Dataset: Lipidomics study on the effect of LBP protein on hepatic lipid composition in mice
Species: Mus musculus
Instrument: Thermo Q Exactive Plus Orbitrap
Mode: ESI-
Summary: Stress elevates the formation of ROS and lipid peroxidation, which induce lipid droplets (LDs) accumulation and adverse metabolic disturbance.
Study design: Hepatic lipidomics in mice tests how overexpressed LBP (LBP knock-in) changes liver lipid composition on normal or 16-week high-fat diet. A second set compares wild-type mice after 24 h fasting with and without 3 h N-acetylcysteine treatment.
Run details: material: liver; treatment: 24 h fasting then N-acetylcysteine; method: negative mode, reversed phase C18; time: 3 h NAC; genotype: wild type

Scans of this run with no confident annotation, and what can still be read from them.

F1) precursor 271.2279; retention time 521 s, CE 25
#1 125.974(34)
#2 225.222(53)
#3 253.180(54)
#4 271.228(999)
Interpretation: Ion formula C16H31O3-; adduct and structure open.

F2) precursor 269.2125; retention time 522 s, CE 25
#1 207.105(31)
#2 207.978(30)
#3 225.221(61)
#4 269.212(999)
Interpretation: Tentative composition C16H29O3-. Estimated probability 0.88.
Peak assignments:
269.212 C16H29O3- (precursor)
225.221 C15H29O- loss of CO2

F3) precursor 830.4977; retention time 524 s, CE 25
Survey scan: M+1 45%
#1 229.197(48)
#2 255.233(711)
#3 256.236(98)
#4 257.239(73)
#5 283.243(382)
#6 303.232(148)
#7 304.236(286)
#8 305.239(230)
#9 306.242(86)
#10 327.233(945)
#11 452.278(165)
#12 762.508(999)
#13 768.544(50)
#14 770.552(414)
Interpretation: Likely the lipid PE 38:6 (C43H74NO8P, [M-H+HCOONa]-). This ion alone may not settle the call. Estimated probability 0.78.
Peak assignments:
762.508 C43H73NO8P- loss of CHNaO2
327.233 C22H31O2-
303.232 C20H31O2-
283.243 C21H31-
255.233 C16H31O2-
229.197 C17H25-

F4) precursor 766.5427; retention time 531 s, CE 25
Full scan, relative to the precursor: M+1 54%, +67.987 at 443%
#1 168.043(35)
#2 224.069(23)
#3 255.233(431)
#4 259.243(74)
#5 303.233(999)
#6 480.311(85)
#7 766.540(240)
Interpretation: Tentatively CCC=CCC=CCC=CCC=CCCCCCCC(=O)OCC(COP(=O)(O)OCCN(C)C)OC(=O)CCCCCCCCCCCCCCC or a related isomer (C43H78NO8P, [M-H]-). Class: Glycerophospholipids. Estimated probability 0.53.
Chance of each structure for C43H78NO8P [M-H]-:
17% CCCCCC=CCC=CCC=CCC=CCCCC(=O)OC(COC(=O)CCCCCCCCCCCCCCC)COP(=O)(O)OCCN(C)C
6% CCC=CCC=CCC=CCC=CCCCCCCC(=O)OCC(COP(=O)(O)OCCN(C)C)OC(=O)CCCCCCCCCCCCCCC
77% none of these
Peak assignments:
766.540 C43H77NO8P- (precursor)
480.311 C23H47NO7P-
303.233 C20H31O2-
259.243 C19H31-
255.233 C16H31O2-

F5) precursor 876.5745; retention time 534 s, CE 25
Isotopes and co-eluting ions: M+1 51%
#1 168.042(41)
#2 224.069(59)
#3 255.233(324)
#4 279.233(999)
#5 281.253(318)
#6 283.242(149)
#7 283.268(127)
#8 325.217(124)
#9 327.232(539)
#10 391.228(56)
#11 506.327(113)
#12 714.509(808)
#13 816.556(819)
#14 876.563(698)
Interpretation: Likely formula C48H82NO8P ([M+HCOO]-, ion C49H83NO10P-). Class: Glycerophospholipids. This scan alone may not settle the call. Estimated probability 0.86.
Peak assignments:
816.556 C47H79NO8P- loss of C2H4O2
506.327 C32H44NO4-
391.228 C26H31O3-
327.232 C22H31O2-
325.217 C22H29O2-
279.233 C18H31O2-
255.233 C16H31O2-
224.069 C7H15NO5P-

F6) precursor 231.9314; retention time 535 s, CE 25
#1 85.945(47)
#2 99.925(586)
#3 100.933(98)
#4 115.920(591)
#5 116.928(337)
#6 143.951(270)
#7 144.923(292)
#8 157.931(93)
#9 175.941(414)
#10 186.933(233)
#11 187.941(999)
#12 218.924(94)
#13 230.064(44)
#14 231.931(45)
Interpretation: Likely inorganic or metal-containing ion. Estimated probability 0.80.

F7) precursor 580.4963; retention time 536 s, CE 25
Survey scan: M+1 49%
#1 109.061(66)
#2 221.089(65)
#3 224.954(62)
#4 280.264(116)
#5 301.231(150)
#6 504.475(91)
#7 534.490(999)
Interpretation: Ion formula C35H66NO5-; adduct and structure open. Class: Fatty Acyls. This scan alone may not settle the call. Estimated probability 0.95.
Peak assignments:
534.490 C34H64NO3- loss of CH2O2
280.264 C18H34NO-

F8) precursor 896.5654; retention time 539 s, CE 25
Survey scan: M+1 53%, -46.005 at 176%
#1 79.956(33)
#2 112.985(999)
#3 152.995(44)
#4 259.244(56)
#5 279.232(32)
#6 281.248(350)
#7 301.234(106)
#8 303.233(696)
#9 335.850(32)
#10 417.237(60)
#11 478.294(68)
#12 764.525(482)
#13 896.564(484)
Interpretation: Tentative composition C48H83NO12P-. This ion alone may not settle the call. Estimated probability 0.87.
Peak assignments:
896.564 C48H83NO12P- (precursor)
764.525 C43H75NO8P-
478.294 C23H45NO7P-
303.233 C20H31O2-
281.248 C18H33O2-
259.244 C19H31-
152.995 C3H6O5P-
